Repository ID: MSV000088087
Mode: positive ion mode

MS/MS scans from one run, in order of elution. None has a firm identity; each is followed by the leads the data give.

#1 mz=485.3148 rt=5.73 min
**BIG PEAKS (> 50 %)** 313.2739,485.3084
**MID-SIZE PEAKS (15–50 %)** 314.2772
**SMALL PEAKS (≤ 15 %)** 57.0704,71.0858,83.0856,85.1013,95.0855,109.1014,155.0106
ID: Low-mass fragments fit 109.1014 C8H13+, 95.0855 C7H11+, 85.1013 C6H13+, 83.0856 C6H11+, 71.0858 C5H11+, 57.0704 C4H9+.

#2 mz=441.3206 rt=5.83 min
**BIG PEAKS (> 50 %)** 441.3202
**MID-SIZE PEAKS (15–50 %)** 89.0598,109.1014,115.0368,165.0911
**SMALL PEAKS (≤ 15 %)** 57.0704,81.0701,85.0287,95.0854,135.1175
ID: Ion formula probably C25H45O6+. Another ion of the same compound would help confirm this.
Annotated peaks: m/z 441.3202 precursor; m/z 165.0911 C10H13O2+; m/z 135.1175 C10H15+; m/z 109.1014 C8H13+; m/z 95.0854 C7H11+; m/z 85.0287 C4H5O2+; m/z 81.0701 C6H9+; m/z 57.0704 C4H9+

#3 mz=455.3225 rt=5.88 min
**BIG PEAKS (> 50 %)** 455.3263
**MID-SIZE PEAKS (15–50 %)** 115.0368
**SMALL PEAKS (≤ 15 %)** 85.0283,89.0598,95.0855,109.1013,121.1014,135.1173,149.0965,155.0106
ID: Low-mass fragments fit 149.0965 C10H13O+, 135.1173 C10H15+, 121.1014 C9H13+, 109.1013 C8H13+, 95.0855 C7H11+, 89.0598 C4H9O2+, 85.0283 C4H5O2+. Possible markers: 89.0598 (polyethylene glycol unit).

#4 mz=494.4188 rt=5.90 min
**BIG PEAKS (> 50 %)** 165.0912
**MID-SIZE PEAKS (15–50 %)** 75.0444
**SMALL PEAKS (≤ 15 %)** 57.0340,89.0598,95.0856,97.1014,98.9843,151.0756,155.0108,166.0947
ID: Low-mass fragments fit 97.1014 C7H13+, 95.0856 C7H11+, 89.0598 C4H9O2+, 75.0444 C3H7O2+, 57.0340 C3H5O+. Ranked ion formulas (unconfirmed): C30H56NO4+ 0.10.

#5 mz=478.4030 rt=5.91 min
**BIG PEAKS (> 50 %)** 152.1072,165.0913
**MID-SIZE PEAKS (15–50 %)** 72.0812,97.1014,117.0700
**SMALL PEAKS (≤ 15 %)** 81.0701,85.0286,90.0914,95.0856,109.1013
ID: Low-mass fragments fit 152.1072 C9H14NO+, 117.0700 C9H9+, 109.1013 C8H13+, 97.1014 C7H13+, 95.0856 C7H11+, 90.0914 C4H12NO+, 85.0286 C4H5O2+, 81.0701 C6H9+, 72.0812 C4H10N+.

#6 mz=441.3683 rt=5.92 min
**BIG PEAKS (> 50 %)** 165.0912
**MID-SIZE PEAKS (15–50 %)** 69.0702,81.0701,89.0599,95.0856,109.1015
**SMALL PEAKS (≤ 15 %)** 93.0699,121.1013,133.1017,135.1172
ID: Ion formula probably C25H49N2O4+. Another ion of the same compound would help confirm this.
Annotated peaks: m/z 165.0912 C10H13O2+; m/z 135.1172 C10H15+; m/z 133.1017 C10H13+; m/z 121.1013 C9H13+; m/z 109.1015 C8H13+; m/z 95.0856 C7H11+; m/z 93.0699 C7H9+; m/z 81.0701 C6H9+; m/z 69.0702 C5H9+

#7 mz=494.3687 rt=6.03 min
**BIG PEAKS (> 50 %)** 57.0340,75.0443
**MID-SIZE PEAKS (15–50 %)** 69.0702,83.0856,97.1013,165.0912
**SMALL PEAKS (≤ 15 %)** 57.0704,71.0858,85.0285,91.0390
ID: Ranked ion formulas (unconfirmed): C25H52NO8+ 0.81. Top candidate: [M+NH4]+ of C25H48O8. If C25H52NO8+: peaks explained: 165.0912 C10H13O2+, 97.1013 C7H13+, 91.0390 C3H7O3+, 85.0285 C4H5O2+, 83.0856 C6H11+, 75.0443 C3H7O2+, 71.0858 C5H11+, 69.0702 C5H9+, 57.0704 C4H9+, 57.0340 C3H5O+.

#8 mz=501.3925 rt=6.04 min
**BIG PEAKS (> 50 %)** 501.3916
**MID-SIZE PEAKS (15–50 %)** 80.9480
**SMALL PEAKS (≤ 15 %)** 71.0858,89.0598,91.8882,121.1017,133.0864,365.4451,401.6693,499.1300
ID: Low-mass fragments fit 133.0864 C6H13O3+, 121.1017 C9H13+, 89.0598 C4H9O2+, 71.0858 C5H11+. Possible markers: 133.0864 (polyethylene glycol unit), 89.0598 (polyethylene glycol unit).

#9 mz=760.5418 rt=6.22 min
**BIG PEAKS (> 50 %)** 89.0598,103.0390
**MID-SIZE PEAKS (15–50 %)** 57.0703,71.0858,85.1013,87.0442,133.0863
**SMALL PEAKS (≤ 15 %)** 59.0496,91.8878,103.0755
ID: [M+NH4]+ of C37H74O14; a weak lead is CCCCCCCCCCCCCOCCOCCOCCOCCOCCOCCOCCOCCOCCOCCOCCOCC(=O)O or something close to it. Likely class: Carboxylic acids and derivatives.
Annotated peaks: m/z 133.0863 C6H13O3+; m/z 103.0755 C5H11O2+; m/z 103.0390 C4H7O3+; m/z 89.0598 C4H9O2+; m/z 87.0442 C4H7O2+; m/z 85.1013 C6H13+; m/z 71.0858 C5H11+; m/z 59.0496 C3H7O+; m/z 57.0703 C4H9+
Possible structures for C37H74O14 [M+NH4]+ (probability): CCCCCCCCCCCCCOCCOCCOCCOCCOCCOCCOCCOCCOCCOCCOCCOCC(=O)O: 0.56; none of these: 0.44

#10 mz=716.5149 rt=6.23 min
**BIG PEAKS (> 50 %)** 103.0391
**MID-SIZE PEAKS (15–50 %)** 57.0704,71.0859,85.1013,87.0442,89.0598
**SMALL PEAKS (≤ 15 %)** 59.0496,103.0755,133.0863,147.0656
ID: [M+NH4]+ of C35H70O13; a weak lead is CCCCCCCCCCCCCOCCOCCOCCOCCOCCOCCOCCOCCOCCOCCOCC(=O)O or something close to it. Likely class: Carboxylic acids and derivatives.
Annotated peaks: m/z 147.0656 C6H11O4+; m/z 133.0863 C6H13O3+; m/z 103.0755 C5H11O2+; m/z 103.0391 C4H7O3+; m/z 89.0598 C4H9O2+; m/z 87.0442 C4H7O2+; m/z 85.1013 C6H13+; m/z 71.0859 C5H11+; m/z 59.0496 C3H7O+; m/z 57.0704 C4H9+
Possible structures for C35H70O13 [M+NH4]+ (probability): CCCCCCCCCCCCCOCCOCCOCCOCCOCCOCCOCCOCCOCCOCCOCC(=O)O: 0.58; none of these: 0.42

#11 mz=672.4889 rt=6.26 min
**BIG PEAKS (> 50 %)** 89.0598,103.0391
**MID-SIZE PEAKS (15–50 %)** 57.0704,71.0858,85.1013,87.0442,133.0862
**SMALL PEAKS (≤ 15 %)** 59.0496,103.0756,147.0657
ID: [M+NH4]+ of C33H66O12; a weak lead is CCCCCCCCCCCCCOCCOCCOCCOCCOCCOCCOCCOCCOCCOCC(=O)O or something close to it. Likely class: Carboxylic acids and derivatives.
Annotated peaks: m/z 147.0657 C6H11O4+; m/z 133.0862 C6H13O3+; m/z 103.0756 C5H11O2+; m/z 103.0391 C4H7O3+; m/z 89.0598 C4H9O2+; m/z 87.0442 C4H7O2+; m/z 85.1013 C6H13+; m/z 71.0858 C5H11+; m/z 59.0496 C3H7O+; m/z 57.0704 C4H9+
Possible structures for C33H66O12 [M+NH4]+ (probability): CCCCCCCCCCCCCOCCOCCOCCOCCOCCOCCOCCOCCOCCOCC(=O)O: 0.52; none of these: 0.48

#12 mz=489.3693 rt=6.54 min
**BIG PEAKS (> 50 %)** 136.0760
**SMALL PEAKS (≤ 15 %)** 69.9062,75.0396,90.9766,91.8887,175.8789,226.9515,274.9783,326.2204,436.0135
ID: Ion formula probably C29H49N2O4+.
Annotated peaks: m/z 136.0760 C8H10NO+

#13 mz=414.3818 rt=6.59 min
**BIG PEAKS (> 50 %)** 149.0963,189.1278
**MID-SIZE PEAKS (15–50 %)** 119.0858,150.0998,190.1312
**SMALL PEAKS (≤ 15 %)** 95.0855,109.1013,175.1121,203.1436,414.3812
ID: Low-mass fragments fit 149.0963 C10H13O+, 119.0858 C9H11+.

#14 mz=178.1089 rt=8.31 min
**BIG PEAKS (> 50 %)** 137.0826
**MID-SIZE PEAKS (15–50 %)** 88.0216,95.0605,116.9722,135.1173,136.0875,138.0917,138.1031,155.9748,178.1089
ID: Composition C8H12N5+; not identified further. This scan alone may not settle the call.
